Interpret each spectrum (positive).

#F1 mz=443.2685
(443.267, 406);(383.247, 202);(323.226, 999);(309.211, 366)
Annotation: Formula candidates: C29H35N2O2+ (90% of fragment height). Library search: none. RT = 3.1 min

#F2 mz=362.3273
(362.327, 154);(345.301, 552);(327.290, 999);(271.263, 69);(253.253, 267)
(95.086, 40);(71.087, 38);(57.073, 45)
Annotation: Probably MG 17:0, C20H40O4, as [M+NH4]+. RT = 3.1 min

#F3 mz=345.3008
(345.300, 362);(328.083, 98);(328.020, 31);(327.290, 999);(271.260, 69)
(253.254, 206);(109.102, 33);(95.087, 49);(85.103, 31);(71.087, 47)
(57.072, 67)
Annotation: C20H41O4+; most likely C20H40O4 as [M+H]+. No structure assigned. A better scan would help confirm this. RT = 3.1 min

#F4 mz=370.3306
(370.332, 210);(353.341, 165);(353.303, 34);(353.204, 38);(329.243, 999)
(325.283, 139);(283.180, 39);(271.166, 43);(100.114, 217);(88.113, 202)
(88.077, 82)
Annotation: Ion formula probably C22H44NO3+. This ion alone may not settle the call. Some main peaks are unassigned, so the spectrum may be mixed. RT = 3.1 min

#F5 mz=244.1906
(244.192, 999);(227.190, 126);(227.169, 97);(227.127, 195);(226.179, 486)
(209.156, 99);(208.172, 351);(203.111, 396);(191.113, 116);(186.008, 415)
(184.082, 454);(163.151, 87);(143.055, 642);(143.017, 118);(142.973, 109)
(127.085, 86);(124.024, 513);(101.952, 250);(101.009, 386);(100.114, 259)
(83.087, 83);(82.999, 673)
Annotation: Neutral losses: 2 H2O to 208.172. The ion is C13H26NO3+. A better scan would help confirm this. Some main peaks are unassigned, so the spectrum may be mixed. RT = 3.1 min

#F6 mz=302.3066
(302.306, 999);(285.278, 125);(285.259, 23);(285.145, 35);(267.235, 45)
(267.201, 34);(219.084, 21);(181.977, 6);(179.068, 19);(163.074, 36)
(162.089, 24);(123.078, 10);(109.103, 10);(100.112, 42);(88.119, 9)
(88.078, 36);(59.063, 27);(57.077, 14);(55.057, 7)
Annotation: The ion is C18H40NO2+. A better scan would help confirm this. RT = 3.1 min

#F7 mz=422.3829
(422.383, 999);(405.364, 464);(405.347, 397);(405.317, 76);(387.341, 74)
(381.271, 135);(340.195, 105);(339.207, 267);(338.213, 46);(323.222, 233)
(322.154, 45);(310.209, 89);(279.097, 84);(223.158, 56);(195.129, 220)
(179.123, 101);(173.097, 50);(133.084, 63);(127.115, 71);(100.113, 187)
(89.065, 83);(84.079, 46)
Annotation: Ion formula probably C23H52NO5+. A better scan would help confirm this. RT = 3.1 min

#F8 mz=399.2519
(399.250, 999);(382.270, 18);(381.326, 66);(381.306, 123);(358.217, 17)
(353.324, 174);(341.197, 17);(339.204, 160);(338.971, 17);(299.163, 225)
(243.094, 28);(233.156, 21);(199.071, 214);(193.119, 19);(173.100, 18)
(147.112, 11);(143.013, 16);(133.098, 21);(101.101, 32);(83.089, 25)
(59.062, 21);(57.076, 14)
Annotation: Tentatively Tri(butoxyethyl)phosphate, CCCCOCCOP(=O)(OCCOCCCC)OCCOCCCC (C18H39O7P, [M+H]+). RT = 3.1 min

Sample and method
Source: Homo sapiens
Treatment: rest
Method: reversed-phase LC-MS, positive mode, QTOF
Clinical group: scleroderma, low risk of PAH
Material: plasma
Project: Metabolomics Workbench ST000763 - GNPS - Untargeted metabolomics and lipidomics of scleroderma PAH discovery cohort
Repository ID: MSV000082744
